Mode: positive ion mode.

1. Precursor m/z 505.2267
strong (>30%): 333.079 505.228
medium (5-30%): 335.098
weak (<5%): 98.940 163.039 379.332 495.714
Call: Tentative composition C21H38NaO12+. Retention time: 107 s.
Chance of each structure for C21H38O12 [M+Na]+: 0.07 CC(C)(O)C1CCC(C)(OC2OC(COC3OCC(O)C(O)C3O)C(O)C(O)C2O)C(O)C1; 0.04 C=CC(C)(CCC(O)C(C)(C)O)OC1OC(COC2OC(CO)C(O)C2O)C(O)C(O)C1O (in silico); 0.89 something else
Assigned peaks: 505.228 C21H38NaO12+ precursor; 335.098 C13H19O10+; 333.079 C11H18NaO10+

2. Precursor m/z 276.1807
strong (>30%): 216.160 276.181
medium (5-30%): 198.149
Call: Likely formula C13H25NO5 ([M+H]+, ion C13H26NO5+). Retention time: 114 s.
Assigned peaks: 276.181 C13H26NO5+ precursor; 216.160 C11H22NO3+ (C2H4O2 lost); 198.149 C11H20NO2+ (C2H6O3 lost)

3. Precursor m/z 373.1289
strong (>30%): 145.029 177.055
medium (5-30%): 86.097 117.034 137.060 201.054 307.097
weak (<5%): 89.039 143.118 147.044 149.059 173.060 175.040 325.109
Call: Fragments with one fitting formula: 86.097 C5H12N+. Possible markers: 86.097 (leucine or isoleucine immonium). Retention time: 131 s.

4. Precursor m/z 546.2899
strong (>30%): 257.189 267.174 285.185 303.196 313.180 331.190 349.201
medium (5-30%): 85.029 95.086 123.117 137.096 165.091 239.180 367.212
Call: Likely formula C26H40O11 ([M+NH4]+, ion C26H44NO11+). Retention time: 162 s.
Assigned peaks: 367.212 C20H31O6+; 349.201 C20H29O5+; 303.196 C19H27O3+; 285.185 C19H25O2+; 267.174 C19H23O+; 239.180 C18H23+; 165.091 C10H13O2+; 137.096 C9H13O+; 123.117 C9H15+; 95.086 C7H11+; 85.029 C4H5O2+

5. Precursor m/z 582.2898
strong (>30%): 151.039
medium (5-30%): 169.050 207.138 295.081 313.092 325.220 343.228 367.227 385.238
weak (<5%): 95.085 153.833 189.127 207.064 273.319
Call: Fragments with one fitting formula: 169.050 C8H9O4+. Candidate ion formulas, none certain: C29H44NO11+ (score 0.11, explains 83%). Retention time: 181 s.

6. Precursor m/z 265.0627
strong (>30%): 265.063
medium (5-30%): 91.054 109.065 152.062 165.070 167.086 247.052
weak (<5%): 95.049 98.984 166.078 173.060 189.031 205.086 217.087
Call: Tentative composition C13H14O4P+. Retention time: 182 s.
Assigned peaks: 265.063 C13H14O4P+ precursor; 247.052 C13H12O3P+ (H2O lost); 189.031 C7H10O4P+ (C6H4 lost); 167.086 C13H11+ (H3PO4 lost); 166.078 C13H10+•; 165.070 C13H9+ (H5O4P lost); 152.062 C12H8+•; 109.065 C7H9O+; 98.984 H4O4P+; 95.049 C6H7O+; 91.054 C7H7+

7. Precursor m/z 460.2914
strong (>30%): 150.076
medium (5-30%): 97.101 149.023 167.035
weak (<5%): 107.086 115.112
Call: Fragments with one fitting formula: 150.076 C5H12NO4+, 97.101 C7H13+. Retention time: 186 s.

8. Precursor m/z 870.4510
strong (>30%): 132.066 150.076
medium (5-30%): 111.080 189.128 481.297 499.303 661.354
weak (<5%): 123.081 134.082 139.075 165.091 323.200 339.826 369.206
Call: Fragments with one fitting formula: 150.076 C5H12NO4+, 132.066 C5H10NO3+, 111.080 C7H11O+. Retention time: 193 s.

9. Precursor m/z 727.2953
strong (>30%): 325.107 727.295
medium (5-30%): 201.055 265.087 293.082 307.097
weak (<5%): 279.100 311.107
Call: Candidate ion formulas, none certain: C31H52O17P+ (score 0.34, explains 100%); C36H48NaO14+ (score 0.19, explains 100%). Retention time: 195 s.

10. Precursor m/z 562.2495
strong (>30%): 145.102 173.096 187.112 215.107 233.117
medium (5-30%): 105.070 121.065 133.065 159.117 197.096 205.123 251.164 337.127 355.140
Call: Likely formula C25H36O13 ([M+NH4]+, ion C25H40NO13+). Retention time: 199 s.
Assigned peaks: 355.140 C17H23O8+; 337.127 C17H21O7+; 251.164 C15H23O3+; 233.117 C14H17O3+; 215.107 C14H15O2+; 205.123 C13H17O2+; 197.096 C14H13O+; 187.112 C13H15O+; 173.096 C12H13O+; 159.117 C12H15+; 145.102 C11H13+; 133.065 C9H9O+; 121.065 C8H9O+; 105.070 C8H9+

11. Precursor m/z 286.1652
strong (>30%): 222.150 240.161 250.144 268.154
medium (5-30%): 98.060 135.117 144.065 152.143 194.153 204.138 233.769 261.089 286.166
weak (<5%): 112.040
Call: Likely formula C14H23NO5 ([M+H]+, ion C14H24NO5+). Retention time: 201 s.
Assigned peaks: 286.166 C14H24NO5+ precursor; 268.154 C14H22NO4+ (H2O lost); 250.144 C14H20NO3+ (2 H2O lost); 240.161 C13H22NO3+ (CH2O2 lost); 222.150 C13H20NO2+ (CH2O2 + H2O lost); 204.138 C13H18NO+ (CH6O4 lost); 152.143 C10H18N+; 144.065 C6H10NO3+; 135.117 C10H15+; 112.040 C5H6NO2+; 98.060 C5H8NO+

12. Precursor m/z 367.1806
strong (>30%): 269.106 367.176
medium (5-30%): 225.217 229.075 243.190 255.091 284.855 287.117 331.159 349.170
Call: Mass differences fit H2O to 349.170, 2 H2O to 331.159. Retention time: 214 s.

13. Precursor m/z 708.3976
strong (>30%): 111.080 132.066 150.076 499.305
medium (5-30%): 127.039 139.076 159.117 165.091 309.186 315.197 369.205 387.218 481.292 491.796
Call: Fragments with one fitting formula: 165.091 C10H13O2+, 159.117 C12H15+, 150.076 C5H12NO4+, 139.076 C8H11O2+, 132.066 C5H10NO3+, 127.039 C6H7O3+, 111.080 C7H11O+. Retention time: 215 s.

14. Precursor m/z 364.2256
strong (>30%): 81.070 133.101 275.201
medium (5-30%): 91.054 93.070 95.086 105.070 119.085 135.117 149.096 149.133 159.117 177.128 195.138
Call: Tentative composition C18H35ClNO4+. Retention time: 269 s.
Assigned peaks: 195.138 C12H19O2+; 177.128 C12H17O+; 159.117 C12H15+; 149.133 C11H17+; 149.096 C10H13O+; 135.117 C10H15+; 133.101 C10H13+; 119.085 C9H11+; 105.070 C8H9+; 95.086 C7H11+; 93.070 C7H9+; 91.054 C7H7+; 81.070 C6H9+

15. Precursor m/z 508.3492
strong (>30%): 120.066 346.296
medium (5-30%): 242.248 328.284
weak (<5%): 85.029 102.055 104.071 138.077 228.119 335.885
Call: Mass differences fit C6H10O5 to 346.296, C6H12O6 to 328.284. Candidate ion formulas, none certain: C25H50NO9+ (score 0.83, explains 83%). Top candidate: [M+NH4]+ of C25H46O9. Assuming C25H50NO9+: fragments: 346.296 C19H40NO4+, 328.284 C19H38NO3+, 242.248 C15H32NO+, 85.029 C4H5O2+. Retention time: 294 s.

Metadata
Organism: Cucumis melo
Mass spectrometer: Q Exactive
Material: stem 2
Treatment: Pseudomonas 1606 and 3610 together
Title: bacterized plants
